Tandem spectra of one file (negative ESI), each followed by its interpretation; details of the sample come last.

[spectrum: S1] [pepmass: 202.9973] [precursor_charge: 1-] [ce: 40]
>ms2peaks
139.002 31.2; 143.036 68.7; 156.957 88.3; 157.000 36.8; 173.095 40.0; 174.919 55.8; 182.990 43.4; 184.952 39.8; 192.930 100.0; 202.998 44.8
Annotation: Reads as inorganic or metal-containing ion. Confidence 0.80. The spectrum may be mixed. Elutes at 2.9 min.

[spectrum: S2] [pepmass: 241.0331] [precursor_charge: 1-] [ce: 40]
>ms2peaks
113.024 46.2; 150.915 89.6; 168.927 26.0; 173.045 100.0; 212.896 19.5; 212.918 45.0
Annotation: Reads as inorganic or metal-containing ion. Confidence 0.80. The spectrum may be mixed. Elutes at 2.9 min.

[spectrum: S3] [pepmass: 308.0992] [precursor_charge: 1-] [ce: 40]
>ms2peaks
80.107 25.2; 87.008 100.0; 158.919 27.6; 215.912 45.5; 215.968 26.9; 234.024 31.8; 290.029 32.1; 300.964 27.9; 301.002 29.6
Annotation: Best ion formula, uncertain: C11H18NO9-. Much of the strong signal is not assigned to this ion. The spectrum may be mixed. Elutes at 2.9 min.

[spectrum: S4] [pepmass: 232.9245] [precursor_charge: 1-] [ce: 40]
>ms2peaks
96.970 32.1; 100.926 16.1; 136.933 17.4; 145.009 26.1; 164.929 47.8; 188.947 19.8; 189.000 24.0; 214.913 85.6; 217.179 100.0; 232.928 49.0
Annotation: Reads as inorganic or metal-containing ion. Confidence 0.80. The spectrum may be mixed. Elutes at 2.9 min.

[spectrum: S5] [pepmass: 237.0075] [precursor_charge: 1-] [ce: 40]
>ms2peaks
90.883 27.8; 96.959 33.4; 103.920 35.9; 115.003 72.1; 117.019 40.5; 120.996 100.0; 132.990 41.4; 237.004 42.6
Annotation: Composition C7H9O7S-; not identified further. A better scan would help confirm this. Confidence 0.92. The spectrum may be mixed. Elutes at 3.0 min.
Fragment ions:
  96.959: HO4S- loss of C7H8O3
  115.003: C4H3O4- loss of C3H6O3S
  117.019: C4H5O4- loss of C3H4O3S
  120.996: C3H5O3S- loss of C4H4O4
  237.004: precursor

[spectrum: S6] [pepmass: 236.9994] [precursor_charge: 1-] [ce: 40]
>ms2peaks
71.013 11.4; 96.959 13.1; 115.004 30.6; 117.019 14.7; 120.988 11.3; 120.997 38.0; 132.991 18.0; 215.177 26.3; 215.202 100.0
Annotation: Best ion formula, uncertain: C6H3F6O3-. The call may need more than this one scan. Much of the strong signal is not assigned to this ion. The spectrum may be mixed. Elutes at 3.0 min.

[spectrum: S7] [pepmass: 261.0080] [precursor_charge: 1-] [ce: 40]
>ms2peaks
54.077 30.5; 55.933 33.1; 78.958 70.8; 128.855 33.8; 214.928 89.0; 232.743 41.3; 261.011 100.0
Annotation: Reads as inorganic or metal-containing ion. Confidence 0.65. The spectrum may be mixed. Elutes at 3.0 min.

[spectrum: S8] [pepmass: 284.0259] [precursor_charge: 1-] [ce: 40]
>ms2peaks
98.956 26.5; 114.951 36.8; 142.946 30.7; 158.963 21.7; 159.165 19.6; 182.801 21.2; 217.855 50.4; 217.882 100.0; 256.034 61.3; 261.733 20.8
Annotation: Reads as inorganic or metal-containing ion. Confidence 0.65. Elutes at 3.0 min.

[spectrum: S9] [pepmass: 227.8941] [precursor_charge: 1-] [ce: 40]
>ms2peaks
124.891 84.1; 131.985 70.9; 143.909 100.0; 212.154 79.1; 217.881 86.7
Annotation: Reads as inorganic or metal-containing ion. Confidence 0.65. The spectrum may be mixed. Elutes at 3.0 min.

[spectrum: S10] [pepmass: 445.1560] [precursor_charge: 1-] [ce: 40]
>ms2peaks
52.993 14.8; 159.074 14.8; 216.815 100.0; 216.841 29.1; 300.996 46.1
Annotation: Best ion formula, uncertain: C16H29O14-. A better scan would help confirm this. Much of the strong signal is not assigned to this ion. Elutes at 3.0 min.

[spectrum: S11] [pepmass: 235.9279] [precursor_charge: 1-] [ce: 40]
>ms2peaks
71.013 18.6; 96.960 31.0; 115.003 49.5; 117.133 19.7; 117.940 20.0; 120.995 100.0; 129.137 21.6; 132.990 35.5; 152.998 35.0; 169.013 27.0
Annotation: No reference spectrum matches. Formula: undetermined. Elutes at 3.0 min.

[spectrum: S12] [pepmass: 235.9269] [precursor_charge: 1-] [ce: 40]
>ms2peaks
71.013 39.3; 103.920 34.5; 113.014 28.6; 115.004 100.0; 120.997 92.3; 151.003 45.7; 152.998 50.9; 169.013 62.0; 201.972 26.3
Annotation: Reads as inorganic or metal-containing ion. A better scan would help confirm this. Confidence 0.78. Elutes at 3.0 min.

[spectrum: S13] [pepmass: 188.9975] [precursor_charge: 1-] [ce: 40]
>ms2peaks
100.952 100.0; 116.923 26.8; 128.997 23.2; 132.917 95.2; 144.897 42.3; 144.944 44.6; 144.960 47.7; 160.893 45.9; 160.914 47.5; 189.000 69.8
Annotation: Reads as inorganic or metal-containing ion. Confidence 0.80. The spectrum may be mixed. Elutes at 3.0 min.

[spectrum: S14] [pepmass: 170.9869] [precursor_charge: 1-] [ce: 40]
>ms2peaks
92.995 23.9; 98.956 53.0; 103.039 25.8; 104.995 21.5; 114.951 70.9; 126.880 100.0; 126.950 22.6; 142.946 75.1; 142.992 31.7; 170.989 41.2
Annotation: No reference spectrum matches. Formula: undetermined. Precursor loses CO to 142.992. The spectrum may be mixed. Elutes at 3.0 min.

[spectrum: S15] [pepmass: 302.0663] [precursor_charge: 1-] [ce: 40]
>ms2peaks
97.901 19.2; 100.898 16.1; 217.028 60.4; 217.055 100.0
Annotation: Best ion formula, uncertain: C10H13ClN5O4-. Another ion of the same compound would help confirm this. Much of the strong signal is not assigned to this ion. Elutes at 3.0 min.

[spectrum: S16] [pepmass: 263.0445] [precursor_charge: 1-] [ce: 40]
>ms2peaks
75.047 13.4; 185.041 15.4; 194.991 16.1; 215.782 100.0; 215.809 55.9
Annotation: Reads as inorganic or metal-containing ion. Confidence 0.65. Elutes at 3.0 min.

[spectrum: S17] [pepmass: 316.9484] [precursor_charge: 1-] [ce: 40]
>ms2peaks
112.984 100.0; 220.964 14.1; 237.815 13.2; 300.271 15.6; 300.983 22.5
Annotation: Reads as inorganic or metal-containing ion. Confidence 0.65. The spectrum may be mixed. Elutes at 3.0 min.

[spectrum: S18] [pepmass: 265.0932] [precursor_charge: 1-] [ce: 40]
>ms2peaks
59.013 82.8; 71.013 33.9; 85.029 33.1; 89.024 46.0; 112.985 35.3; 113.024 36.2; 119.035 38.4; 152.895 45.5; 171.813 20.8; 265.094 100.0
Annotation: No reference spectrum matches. Formula: undetermined. Precursor loses C6H10O4 to 119.035, C6H12O6 to 85.029. The spectrum may be mixed. Elutes at 3.0 min.

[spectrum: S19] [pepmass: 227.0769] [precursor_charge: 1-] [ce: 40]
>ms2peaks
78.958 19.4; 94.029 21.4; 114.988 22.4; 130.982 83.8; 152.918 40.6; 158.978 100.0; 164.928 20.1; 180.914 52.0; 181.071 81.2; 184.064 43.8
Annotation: Best ion formula, uncertain: C7H15O8-. Another ion of the same compound would help confirm this. Much of the strong signal is not assigned to this ion. The spectrum may be mixed. Elutes at 3.0 min.

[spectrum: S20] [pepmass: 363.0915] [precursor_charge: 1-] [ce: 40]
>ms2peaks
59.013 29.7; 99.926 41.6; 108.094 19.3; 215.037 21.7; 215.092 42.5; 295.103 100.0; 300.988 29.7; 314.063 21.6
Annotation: Best ion formula, uncertain: C12H20NaO11-. Another ion of the same compound would help confirm this. Confidence 0.84. Elutes at 3.0 min.
Fragment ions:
  59.013: C2H3O2-
  215.092: C10H15O5- loss of C2H5NaO6
  295.103: C11H19O9- loss of CHNaO2

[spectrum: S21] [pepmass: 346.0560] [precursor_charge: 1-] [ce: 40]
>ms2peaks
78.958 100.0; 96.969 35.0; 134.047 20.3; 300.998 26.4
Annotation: Tentatively adenosine 5'-monophosphate, Nc1ncnc2c1ncn2C1OC(COP(=O)(O)O)C(O)C1O or a related isomer (C10H14N5O7P, [M-H]-). Confidence 0.54. Elutes at 3.0 min.
Fragment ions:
  78.958: O3P-
  96.969: H2O4P-
Chance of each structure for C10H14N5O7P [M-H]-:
  adenosine 5'-monophosphate, Nc1ncnc2c1ncn2C1OC(COP(=O)(O)O)C(O)C1O: 32%
  2'-Deoxyguanosine 5'-monophosphate, Nc1nc(O)c2ncn(C3CC(O)C(COP(=O)(O)O)O3)c2n1: 17%
  2'-Adenylic acid, Nc1ncnc2c1ncn2C1OC(CO)C(O)C1OP(=O)(O)O: 16%
  3'-AMP, Nc1ncnc2c1ncn2C1OC(CO)C(OP(=O)(O)O)C1O: 10%
  Alpha-adenosine monophosphate, Nc1ncnc2ncn(C3OC(COP(=O)(O)O)C(O)C3O)c12: 5%
  something else: 20%

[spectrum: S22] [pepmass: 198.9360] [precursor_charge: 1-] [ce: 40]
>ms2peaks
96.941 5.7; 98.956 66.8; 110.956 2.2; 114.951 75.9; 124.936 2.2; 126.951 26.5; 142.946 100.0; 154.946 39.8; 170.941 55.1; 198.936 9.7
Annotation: Reads as inorganic or metal-containing ion. Confidence 0.80. Elutes at 3.0 min.

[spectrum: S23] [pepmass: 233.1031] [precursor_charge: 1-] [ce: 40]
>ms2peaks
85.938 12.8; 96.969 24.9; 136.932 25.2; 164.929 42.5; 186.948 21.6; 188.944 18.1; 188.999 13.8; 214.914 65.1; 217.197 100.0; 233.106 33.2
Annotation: Reads as inorganic or metal-containing ion. A better scan would help confirm this. Confidence 0.78. The spectrum may be mixed. Elutes at 3.0 min.

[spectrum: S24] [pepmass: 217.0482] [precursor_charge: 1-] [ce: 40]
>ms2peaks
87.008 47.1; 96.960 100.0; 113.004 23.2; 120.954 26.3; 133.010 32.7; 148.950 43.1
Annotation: Best ion formula, uncertain: C6H14ClO6-. Another ion of the same compound would help confirm this. Much of the strong signal is not assigned to this ion. The spectrum may be mixed. Elutes at 3.0 min.

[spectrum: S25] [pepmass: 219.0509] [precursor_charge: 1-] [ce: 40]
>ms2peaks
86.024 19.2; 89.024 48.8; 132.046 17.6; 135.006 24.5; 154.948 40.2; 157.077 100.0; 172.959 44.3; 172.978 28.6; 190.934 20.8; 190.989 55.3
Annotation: Best ion formula, uncertain: C8H11O7-. Another ion of the same compound would help confirm this. Much of the strong signal is not assigned to this ion. The spectrum may be mixed. Elutes at 3.1 min.

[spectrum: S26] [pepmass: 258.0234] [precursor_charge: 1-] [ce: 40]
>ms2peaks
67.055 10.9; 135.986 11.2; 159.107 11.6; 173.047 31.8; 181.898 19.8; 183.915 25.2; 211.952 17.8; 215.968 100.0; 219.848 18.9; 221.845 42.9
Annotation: Reads as inorganic or metal-containing ion. Confidence 0.65. The spectrum may be mixed. Elutes at 3.1 min.

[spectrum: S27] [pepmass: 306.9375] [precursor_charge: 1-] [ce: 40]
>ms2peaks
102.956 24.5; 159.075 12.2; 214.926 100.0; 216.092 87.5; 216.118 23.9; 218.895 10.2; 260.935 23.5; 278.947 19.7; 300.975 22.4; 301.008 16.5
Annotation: Reads as inorganic or metal-containing ion. Confidence 0.80. Elutes at 3.1 min.

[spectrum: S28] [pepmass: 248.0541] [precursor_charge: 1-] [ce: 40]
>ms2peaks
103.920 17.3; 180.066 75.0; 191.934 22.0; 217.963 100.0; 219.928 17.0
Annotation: Reads as inorganic or metal-containing ion. Confidence 0.65. Elutes at 3.1 min.

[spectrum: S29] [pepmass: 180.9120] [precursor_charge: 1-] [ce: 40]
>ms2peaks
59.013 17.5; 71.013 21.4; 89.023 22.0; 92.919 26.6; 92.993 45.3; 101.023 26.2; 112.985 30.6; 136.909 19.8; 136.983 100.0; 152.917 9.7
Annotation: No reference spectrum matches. Formula: undetermined. The spectrum may be mixed. Elutes at 3.1 min.

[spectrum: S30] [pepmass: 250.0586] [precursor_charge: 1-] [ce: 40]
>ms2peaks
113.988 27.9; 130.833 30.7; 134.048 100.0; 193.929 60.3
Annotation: Best ion formula, uncertain: C9H8N5O4-. A better scan would help confirm this. Much of the strong signal is not assigned to this ion. The spectrum may be mixed. Elutes at 3.1 min.

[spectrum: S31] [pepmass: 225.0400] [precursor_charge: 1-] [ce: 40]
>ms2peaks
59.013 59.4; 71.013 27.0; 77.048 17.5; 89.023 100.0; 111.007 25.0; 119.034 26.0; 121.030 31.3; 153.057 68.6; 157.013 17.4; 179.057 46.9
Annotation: Best ion formula, uncertain: C10H9O6-. A better scan would help confirm this. Confidence 0.70. The spectrum may be mixed. Elutes at 3.1 min.
Fragment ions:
  59.013: C2H3O2- loss of C8H6O4
  71.013: C3H3O2- loss of C7H6O4
  89.023: C3H5O3- loss of C7H4O3
  121.030: C7H5O2- loss of C3H4O4
  157.013: C6H5O5- loss of C4H4O

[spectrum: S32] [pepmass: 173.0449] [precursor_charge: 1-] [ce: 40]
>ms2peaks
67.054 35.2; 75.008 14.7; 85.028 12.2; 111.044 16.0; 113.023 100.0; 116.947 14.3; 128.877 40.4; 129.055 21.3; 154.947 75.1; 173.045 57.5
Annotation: Best ion formula, uncertain: C7H9O5-. Confidence 0.83. Elutes at 3.1 min.
Fragment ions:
  67.054: C5H7- loss of C2H2O5
  75.008: C2H3O3- loss of C5H6O2
  85.028: C4H5O2- loss of C3H4O3
  111.044: C6H7O2- loss of CH2O3
  113.023: C5H5O3- loss of C2H4O2
  129.055: C6H9O3- loss of CO2
  173.045: precursor

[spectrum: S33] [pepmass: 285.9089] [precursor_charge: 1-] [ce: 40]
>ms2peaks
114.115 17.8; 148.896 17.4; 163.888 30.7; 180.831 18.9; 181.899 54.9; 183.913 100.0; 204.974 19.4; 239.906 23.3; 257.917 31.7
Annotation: Reads as inorganic or metal-containing ion. Confidence 0.80. Elutes at 3.1 min.

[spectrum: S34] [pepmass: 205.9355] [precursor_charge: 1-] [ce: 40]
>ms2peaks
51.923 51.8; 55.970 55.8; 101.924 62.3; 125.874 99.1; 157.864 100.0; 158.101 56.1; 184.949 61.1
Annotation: Reads as inorganic or metal-containing ion. Confidence 0.65. The spectrum may be mixed. Elutes at 3.1 min.

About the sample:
Species: Triticum aestivum
Instrument: Thermo Q Exactive HF-X Orbitrap
Extract: 80% methanol
Material: grain
Strain: Zhengmai 7698
Method: negative polarity, C18
Sample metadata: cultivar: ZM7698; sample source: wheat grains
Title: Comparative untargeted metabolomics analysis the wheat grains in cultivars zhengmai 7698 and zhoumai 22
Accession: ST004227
